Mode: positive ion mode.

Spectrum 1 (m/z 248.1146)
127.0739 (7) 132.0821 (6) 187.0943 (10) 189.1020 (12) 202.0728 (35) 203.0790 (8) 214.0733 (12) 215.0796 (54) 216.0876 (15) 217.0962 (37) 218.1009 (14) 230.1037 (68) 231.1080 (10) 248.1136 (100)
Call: Likely formula C11H13N5O2 ([M+H]+, ion C11H14N5O2+). tR 52 s.
Assigned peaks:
- m/z 202.0728 C9H8N5O+ (loss of C2H6O)
- m/z 214.0733 C10H8N5O+ (loss of CH6O)
- m/z 215.0796 C10H9N5O+•
- m/z 216.0876 C10H10N5O+ (loss of CH4O)
- m/z 217.0962 C10H11N5O+•
- m/z 230.1037 C11H12N5O+ (loss of H2O)
- m/z 248.1136 precursor
Candidates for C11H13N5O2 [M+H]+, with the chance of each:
- CC(CO)c1cn2c3nc[nH]c3c(=O)n(C)c2n1 (in silico) 17%
- not listed 83%

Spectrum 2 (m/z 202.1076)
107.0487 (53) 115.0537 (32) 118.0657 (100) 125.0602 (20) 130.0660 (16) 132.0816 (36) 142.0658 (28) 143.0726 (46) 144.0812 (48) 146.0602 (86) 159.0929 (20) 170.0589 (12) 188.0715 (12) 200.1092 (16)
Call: Best ion formula, uncertain: C9H16NO4+. Possibly formed in the source. tR 60 s.

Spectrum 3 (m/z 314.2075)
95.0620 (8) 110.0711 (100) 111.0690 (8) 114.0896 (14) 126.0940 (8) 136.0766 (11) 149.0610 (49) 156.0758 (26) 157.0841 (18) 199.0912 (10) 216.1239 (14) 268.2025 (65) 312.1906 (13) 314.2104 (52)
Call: Neutral losses: CH2O2 to 268.2025. Small ions: 136.0766 C8H10NO+, 110.0711 C5H8N3+. No confident formula. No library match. tR 65 s.

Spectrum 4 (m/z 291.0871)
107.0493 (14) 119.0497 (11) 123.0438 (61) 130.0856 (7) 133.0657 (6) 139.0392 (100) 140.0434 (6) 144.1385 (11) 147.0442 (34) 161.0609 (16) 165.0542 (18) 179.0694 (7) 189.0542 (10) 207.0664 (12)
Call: Likely epicatechin, Oc1cc(O)c2c(c1)OC(c1ccc(O)c(O)c1)C(O)C2 (C15H14O6, [M+H]+). Class: Flavonoids. tR 82 s.
Assigned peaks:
- m/z 107.0493 C7H7O+ hydroxybenzyl
- m/z 119.0497 C8H7O+
- m/z 123.0438 C7H7O2+
- m/z 133.0657 C9H9O+
- m/z 139.0392 C7H7O3+
- m/z 147.0442 C9H7O2+
- m/z 161.0609 C10H9O2+
- m/z 165.0542 C9H9O3+
- m/z 189.0542 C11H9O3+
- m/z 207.0664 C11H11O4+ (loss of C4H4O2)
Candidates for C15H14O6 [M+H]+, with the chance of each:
- epicatechin, Oc1cc(O)c2c(c1)OC(c1ccc(O)c(O)c1)C(O)C2 79%
- not listed 21%

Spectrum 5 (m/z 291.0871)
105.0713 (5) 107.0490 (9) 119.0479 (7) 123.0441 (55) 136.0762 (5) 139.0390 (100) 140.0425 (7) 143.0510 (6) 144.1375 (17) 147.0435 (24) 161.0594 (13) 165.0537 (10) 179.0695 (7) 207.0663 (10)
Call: Likely epicatechin, Oc1cc(O)c2c(c1)OC(c1ccc(O)c(O)c1)C(O)C2 (C15H14O6, [M+H]+). Class: Flavonoids. tR 84 s.
Assigned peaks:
- m/z 107.0490 C7H7O+ hydroxybenzyl
- m/z 123.0441 C7H7O2+
- m/z 139.0390 C7H7O3+
- m/z 147.0435 C9H7O2+
- m/z 161.0594 C10H9O2+
- m/z 207.0663 C11H11O4+ (loss of C4H4O2)
Candidates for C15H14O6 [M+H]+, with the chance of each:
- epicatechin, Oc1cc(O)c2c(c1)OC(c1ccc(O)c(O)c1)C(O)C2 80%
- not listed 20%

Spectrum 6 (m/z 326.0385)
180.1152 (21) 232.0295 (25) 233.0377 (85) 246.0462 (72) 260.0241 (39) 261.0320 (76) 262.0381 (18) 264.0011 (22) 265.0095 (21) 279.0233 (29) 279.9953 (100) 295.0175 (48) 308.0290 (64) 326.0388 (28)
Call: Likely Urothion, CSc1c(C(O)CO)sc2nc3nc(N)[nH]c(=O)c3nc12 (C11H11N5O3S2, [M+H]+). tR 85 s.
Assigned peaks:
- m/z 232.0295 C9H6N5OS+ (loss of C2H6O2S)
- m/z 260.0241 C10H6N5O2S+ (loss of CH6OS)
- m/z 261.0320 C10H7N5O2S+•
- m/z 264.0011 C9H6N5OS2+ (*c1sc2nc3nc(N)[nH]c(=O)c3nc2c1SC)
- m/z 279.9953 C9H6N5O2S2+ (loss of C2H6O)
- m/z 308.0290 C11H10N5O2S2+ (loss of H2O)
- m/z 326.0388 precursor
Candidates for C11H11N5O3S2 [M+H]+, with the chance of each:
- Urothion, CSc1c(C(O)CO)sc2nc3nc(N)[nH]c(=O)c3nc12 77%
- not listed 23%

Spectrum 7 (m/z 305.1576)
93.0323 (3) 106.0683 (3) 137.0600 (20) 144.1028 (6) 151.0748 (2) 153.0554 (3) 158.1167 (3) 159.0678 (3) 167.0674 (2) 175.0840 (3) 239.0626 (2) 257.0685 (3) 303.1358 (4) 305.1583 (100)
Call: Best ion formula, uncertain: C12H26NaO7+. This ion alone may not settle the call. tR 97 s.

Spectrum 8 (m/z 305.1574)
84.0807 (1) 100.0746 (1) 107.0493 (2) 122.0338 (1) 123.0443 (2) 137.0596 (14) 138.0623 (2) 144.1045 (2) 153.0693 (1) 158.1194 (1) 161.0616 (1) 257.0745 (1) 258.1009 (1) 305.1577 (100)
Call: Likely Hexaethylene glycol, OCCOCCOCCOCCOCCOCCO (C12H26O7, [M+Na]+). This ion alone may not settle the call. tR 101 s.
Assigned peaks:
- m/z 107.0493 C7H7O+
- m/z 123.0443 C7H7O2+
- m/z 137.0596 C8H9O2+
- m/z 305.1577 precursor

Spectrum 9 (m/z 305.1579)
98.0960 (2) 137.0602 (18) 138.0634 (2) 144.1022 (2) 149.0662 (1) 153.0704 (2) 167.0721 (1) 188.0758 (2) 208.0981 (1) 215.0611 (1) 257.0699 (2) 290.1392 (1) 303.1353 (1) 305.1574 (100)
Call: Likely Hexaethylene glycol, OCCOCCOCCOCCOCCOCCO (C12H26O7, [M+Na]+). This ion alone may not settle the call. tR 102 s.
Assigned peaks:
- m/z 137.0602 C8H9O2+
- m/z 305.1574 precursor

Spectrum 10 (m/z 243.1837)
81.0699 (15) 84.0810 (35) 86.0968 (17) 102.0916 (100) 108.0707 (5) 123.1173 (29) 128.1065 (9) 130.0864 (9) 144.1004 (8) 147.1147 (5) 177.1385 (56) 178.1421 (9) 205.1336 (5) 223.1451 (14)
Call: Small ions: 130.0864 C6H12NO2+, 123.1173 C9H15+, 102.0916 C5H12NO+, 86.0968 C5H12N+, 84.0810 C5H10N+, 81.0699 C6H9+. No confident formula. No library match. tR 103 s.

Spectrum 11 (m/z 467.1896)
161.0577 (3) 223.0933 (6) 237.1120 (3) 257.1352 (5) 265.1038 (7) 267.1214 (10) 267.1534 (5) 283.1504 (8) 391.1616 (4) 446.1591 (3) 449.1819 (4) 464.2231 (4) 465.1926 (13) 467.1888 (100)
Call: Best ion formula, uncertain: C21H32NaO10+. tR 109 s.

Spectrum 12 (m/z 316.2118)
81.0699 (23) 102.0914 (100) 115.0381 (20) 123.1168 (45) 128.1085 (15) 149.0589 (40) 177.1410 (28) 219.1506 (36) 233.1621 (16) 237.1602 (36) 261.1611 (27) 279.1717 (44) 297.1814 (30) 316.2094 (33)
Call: Best ion formula, uncertain: C16H30NO5+. A better scan would help confirm this. tR 115 s.

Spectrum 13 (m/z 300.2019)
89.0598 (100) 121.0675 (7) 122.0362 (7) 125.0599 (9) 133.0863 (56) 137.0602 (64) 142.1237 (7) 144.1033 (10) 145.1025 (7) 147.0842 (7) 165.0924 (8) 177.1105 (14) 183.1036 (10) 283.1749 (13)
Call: Best ion formula, uncertain: C12H30NO7+. This spectrum alone may not be enough to confirm it. tR 125 s.
Assigned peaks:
- m/z 89.0598 C4H9O2+
- m/z 125.0599 C7H9O2+
- m/z 133.0863 C6H13O3+
- m/z 137.0602 C8H9O2+
- m/z 283.1749 C12H27O7+ (loss of NH3)
Candidates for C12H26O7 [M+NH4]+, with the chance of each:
- Hexaethylene glycol, OCCOCCOCCOCCOCCOCCO 38%
- not listed 62%

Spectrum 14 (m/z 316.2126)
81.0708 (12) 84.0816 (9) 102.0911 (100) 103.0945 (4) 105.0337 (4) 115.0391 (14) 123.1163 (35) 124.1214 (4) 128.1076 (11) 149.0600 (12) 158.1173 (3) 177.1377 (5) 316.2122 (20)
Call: Likely formula C16H29NO5 ([M+H]+, ion C16H30NO5+). tR 132 s.
Assigned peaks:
- m/z 81.0708 C6H9+
- m/z 84.0816 C5H10N+
- m/z 102.0911 C5H12NO+
- m/z 105.0337 C7H5O+
- m/z 115.0391 C5H7O3+
- m/z 123.1163 C9H15+
- m/z 128.1076 C7H14NO+
- m/z 149.0600 C9H9O2+
- m/z 316.2122 precursor
Candidates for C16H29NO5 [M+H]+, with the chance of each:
- COC(=O)CCC(=O)OCCN1C(C)(C)CC(O)CC1(C)C 11%
- CC1(C)CC(OC(=O)CCCC(=O)O)CC(C)(C)N1CCO (in silico) 3%
- COC(=O)CCC(=O)OC1CC(C)(C)N(CCO)C(C)(C)C1 (in silico) 3%
- not listed 83%

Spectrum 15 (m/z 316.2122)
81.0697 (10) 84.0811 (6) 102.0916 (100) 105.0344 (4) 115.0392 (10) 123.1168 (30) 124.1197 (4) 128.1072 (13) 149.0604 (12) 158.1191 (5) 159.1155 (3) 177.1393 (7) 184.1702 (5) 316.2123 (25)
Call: Likely formula C16H29NO5 ([M+H]+, ion C16H30NO5+). tR 134 s.
Assigned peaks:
- m/z 81.0697 C6H9+
- m/z 84.0811 C5H10N+
- m/z 102.0916 C5H12NO+
- m/z 115.0392 C5H7O3+
- m/z 123.1168 C9H15+
- m/z 128.1072 C7H14NO+
- m/z 149.0604 C9H9O2+
- m/z 184.1702 C11H22NO+
- m/z 316.2123 precursor
Candidates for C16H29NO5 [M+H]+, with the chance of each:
- COC(=O)CCC(=O)OCCN1C(C)(C)CC(O)CC1(C)C 11%
- CC1(C)CC(OC(=O)CCCC(=O)O)CC(C)(C)N1CCO (in silico) 3%
- COC(=O)CCC(=O)OC1CC(C)(C)N(CCO)C(C)(C)C1 (in silico) 3%
- not listed 83%

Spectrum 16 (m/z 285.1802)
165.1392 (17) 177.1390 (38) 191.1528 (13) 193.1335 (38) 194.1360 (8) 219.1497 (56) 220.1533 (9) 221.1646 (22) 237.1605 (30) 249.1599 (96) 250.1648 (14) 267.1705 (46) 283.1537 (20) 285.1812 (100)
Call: Likely formula C14H24N2O4 ([M+H]+, ion C14H25N2O4+). tR 136 s.
Assigned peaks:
- m/z 165.1392 C10H17N2+
- m/z 177.1390 C11H17N2+
- m/z 193.1335 C11H17N2O+ (loss of C3H8O3)
- m/z 219.1497 C13H19N2O+ (loss of CH6O3)
- m/z 221.1646 C13H21N2O+ (loss of CH2O2 + H2O)
- m/z 237.1605 C13H21N2O2+ (loss of CH4O2)
- m/z 249.1599 C14H21N2O2+ (loss of 2 H2O)
- m/z 267.1705 C14H23N2O3+ (loss of H2O)
- m/z 285.1812 precursor
Candidates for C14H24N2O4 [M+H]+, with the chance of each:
- CC(C)(C)CCc1cn2c(n1)C(O)C(O)C(O)C2CO 16%
- CCCCCCc1cnc(C(O)C(O)C(O)CO)cn1 (in silico) 3%
- not listed 81%

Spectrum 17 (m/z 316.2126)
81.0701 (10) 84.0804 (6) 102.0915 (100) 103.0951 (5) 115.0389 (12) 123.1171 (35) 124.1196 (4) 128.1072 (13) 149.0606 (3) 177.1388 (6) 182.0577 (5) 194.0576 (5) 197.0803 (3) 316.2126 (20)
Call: Likely formula C16H29NO5 ([M+H]+, ion C16H30NO5+). tR 140 s.
Assigned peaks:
- m/z 81.0701 C6H9+
- m/z 84.0804 C5H10N+
- m/z 102.0915 C5H12NO+
- m/z 115.0389 C5H7O3+
- m/z 123.1171 C9H15+
- m/z 128.1072 C7H14NO+
- m/z 316.2126 precursor
Candidates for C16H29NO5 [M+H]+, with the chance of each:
- COC(=O)CCC(=O)OCCN1C(C)(C)CC(O)CC1(C)C 11%
- CC1(C)CC(OC(=O)CCCC(=O)O)CC(C)(C)N1CCO (in silico) 3%
- COC(=O)CCC(=O)OC1CC(C)(C)N(CCO)C(C)(C)C1 (in silico) 3%
- not listed 83%

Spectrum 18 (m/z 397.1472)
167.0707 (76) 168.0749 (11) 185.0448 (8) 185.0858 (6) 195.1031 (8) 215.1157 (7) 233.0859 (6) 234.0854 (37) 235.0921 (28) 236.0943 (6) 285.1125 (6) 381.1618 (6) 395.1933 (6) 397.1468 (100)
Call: Ion formula C17H26NaO9+; adduct and structure open. This ion alone may not settle the call. tR 146 s.

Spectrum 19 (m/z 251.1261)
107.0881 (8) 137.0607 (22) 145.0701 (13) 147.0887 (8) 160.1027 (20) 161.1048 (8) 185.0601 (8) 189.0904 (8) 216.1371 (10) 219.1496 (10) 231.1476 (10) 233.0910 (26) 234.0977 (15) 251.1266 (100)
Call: No confident formula. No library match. tR 152 s.

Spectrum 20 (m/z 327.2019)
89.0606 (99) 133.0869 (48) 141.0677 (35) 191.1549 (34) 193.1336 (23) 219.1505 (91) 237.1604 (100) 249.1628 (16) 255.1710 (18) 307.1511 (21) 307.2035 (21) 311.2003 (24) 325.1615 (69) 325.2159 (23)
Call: Small ions: 133.0869 C6H13O3+. No confident formula. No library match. tR 153 s.

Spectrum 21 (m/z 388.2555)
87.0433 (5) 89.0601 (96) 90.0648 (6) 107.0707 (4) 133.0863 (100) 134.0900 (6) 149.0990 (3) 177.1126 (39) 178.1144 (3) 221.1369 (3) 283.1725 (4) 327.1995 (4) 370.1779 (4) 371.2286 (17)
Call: Likely Octaethylene glycol, OCCOCCOCCOCCOCCOCCOCCOCCO (C16H34O9, [M+NH4]+). Class: Organooxygen compounds. tR 167 s.
Assigned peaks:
- m/z 87.0433 C4H7O2+
- m/z 89.0601 C4H9O2+ (*CCOCCO)
- m/z 133.0863 C6H13O3+ (*CCOCCOCCO)
- m/z 177.1126 C8H17O4+ (*CCOCCOCCOCCO)
- m/z 371.2286 C16H35O9+ (loss of NH3)
Candidates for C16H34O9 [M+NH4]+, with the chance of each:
- Octaethylene glycol, OCCOCCOCCOCCOCCOCCOCCOCCO 87%
- not listed 13%

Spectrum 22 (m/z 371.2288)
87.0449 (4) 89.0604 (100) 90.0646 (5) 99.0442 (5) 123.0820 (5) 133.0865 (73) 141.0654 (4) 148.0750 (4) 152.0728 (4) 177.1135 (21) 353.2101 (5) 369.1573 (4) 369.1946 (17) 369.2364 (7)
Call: Tentatively Octaethylene glycol, OCCOCCOCCOCCOCCOCCOCCOCCO (C16H34O9, [M+H]+). This ion alone may not settle the call. tR 169 s.
Assigned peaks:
- m/z 87.0449 C4H7O2+
- m/z 89.0604 C4H9O2+
- m/z 99.0442 C5H7O2+
- m/z 133.0865 C6H13O3+

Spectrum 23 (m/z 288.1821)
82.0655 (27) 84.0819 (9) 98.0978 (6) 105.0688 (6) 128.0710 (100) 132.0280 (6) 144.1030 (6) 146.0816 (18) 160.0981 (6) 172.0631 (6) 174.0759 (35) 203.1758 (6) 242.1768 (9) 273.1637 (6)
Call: Likely formula C14H25NO5 ([M+H]+, ion C14H26NO5+). A better scan would help confirm this. tR 174 s.
Assigned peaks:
- m/z 82.0655 C5H8N+
- m/z 84.0819 C5H10N+
- m/z 128.0710 C6H10NO2+
- m/z 144.1030 C7H14NO2+
- m/z 146.0816 C6H12NO3+
- m/z 174.0759 C7H12NO4+

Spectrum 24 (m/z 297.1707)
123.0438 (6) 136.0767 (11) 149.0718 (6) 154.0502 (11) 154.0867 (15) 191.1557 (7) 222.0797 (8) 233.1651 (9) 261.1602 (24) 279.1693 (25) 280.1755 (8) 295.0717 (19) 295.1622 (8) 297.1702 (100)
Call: Small ions: 136.0767 C8H10NO+. No confident formula. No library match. tR 175 s.

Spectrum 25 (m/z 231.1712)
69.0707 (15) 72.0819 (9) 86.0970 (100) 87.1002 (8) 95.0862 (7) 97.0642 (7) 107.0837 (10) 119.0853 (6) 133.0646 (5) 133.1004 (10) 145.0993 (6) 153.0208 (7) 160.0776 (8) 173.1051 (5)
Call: Likely formula C11H22N2O3 ([M+H]+, ion C11H23N2O3+). Class: Carboxylic acids and derivatives. tR 176 s.
Assigned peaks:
- m/z 69.0707 C5H9+
- m/z 86.0970 C5H12N+
- m/z 95.0862 C7H11+
- m/z 97.0642 C6H9O+
- m/z 119.0853 C9H11+
- m/z 133.1004 C10H13+ (loss of CH10N2O3)
Candidates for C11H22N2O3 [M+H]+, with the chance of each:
- H-Ile-Val-OH, CCC(C)C(N)C(=O)NC(C(=O)O)C(C)C 8%
- Leucylvaline, CC(C)CC(N)C(=O)NC(C(=O)O)C(C)C 7%
- not listed 85%

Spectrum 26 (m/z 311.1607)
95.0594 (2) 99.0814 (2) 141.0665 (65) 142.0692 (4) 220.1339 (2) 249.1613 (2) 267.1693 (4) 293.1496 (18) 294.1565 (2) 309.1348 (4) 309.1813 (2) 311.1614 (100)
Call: Neutral losses: H2O to 293.1496. Candidate ion formulas, none certain: C15H23N2O5+ 0.94. The first would be C15H22N2O5 as [M+H]+. Assuming C15H23N2O5+: main product ions: 293.1496 C15H21N2O4+, 141.0665 C6H9N2O2+. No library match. tR 176 s.

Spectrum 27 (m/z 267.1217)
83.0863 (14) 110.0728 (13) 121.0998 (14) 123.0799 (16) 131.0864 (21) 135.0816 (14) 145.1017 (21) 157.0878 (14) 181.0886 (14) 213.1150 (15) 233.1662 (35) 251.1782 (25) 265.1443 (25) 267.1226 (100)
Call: Small ions: 145.1017 C11H13+, 131.0864 C10H11+, 83.0863 C6H11+. No confident formula. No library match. tR 178 s.

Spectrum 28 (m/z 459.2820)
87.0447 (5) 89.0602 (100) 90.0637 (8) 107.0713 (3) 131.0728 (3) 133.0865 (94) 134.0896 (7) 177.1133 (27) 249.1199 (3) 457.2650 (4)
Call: Likely decaethylene glycol, OCCOCCOCCOCCOCCOCCOCCOCCOCCOCCO (C20H42O11, [M+H]+). Class: Organooxygen compounds. tR 185 s.
Assigned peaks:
- m/z 87.0447 C4H7O2+
- m/z 89.0602 C4H9O2+ (*CCOCCO)
- m/z 133.0865 C6H13O3+ (*CCOCCOCCO)
- m/z 177.1133 C8H17O4+ (*CCOCCOCCOCCO)
Candidates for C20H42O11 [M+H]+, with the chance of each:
- decaethylene glycol, OCCOCCOCCOCCOCCOCCOCCOCCOCCOCCO 88%
- not listed 12%

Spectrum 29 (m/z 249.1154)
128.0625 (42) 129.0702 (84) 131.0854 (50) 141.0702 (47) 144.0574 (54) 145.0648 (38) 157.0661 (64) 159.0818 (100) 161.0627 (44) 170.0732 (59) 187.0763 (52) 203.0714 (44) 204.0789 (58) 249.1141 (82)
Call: Small ions: 141.0702 C11H9+, 131.0854 C10H11+, 129.0702 C10H9+. Candidate ion formulas, none certain: C14H18ClN2+ 0.39. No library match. tR 186 s.

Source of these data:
Source: Mus musculus
MS platform: impact
Preparation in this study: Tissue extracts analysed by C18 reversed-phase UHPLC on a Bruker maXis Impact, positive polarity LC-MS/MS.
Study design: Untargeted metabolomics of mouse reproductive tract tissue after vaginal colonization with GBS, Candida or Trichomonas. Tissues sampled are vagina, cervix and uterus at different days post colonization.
Sample: treatment: Trichomonas colonization; method: C18 RP-UHPLC positive maXis Impact; material: vagina
Repository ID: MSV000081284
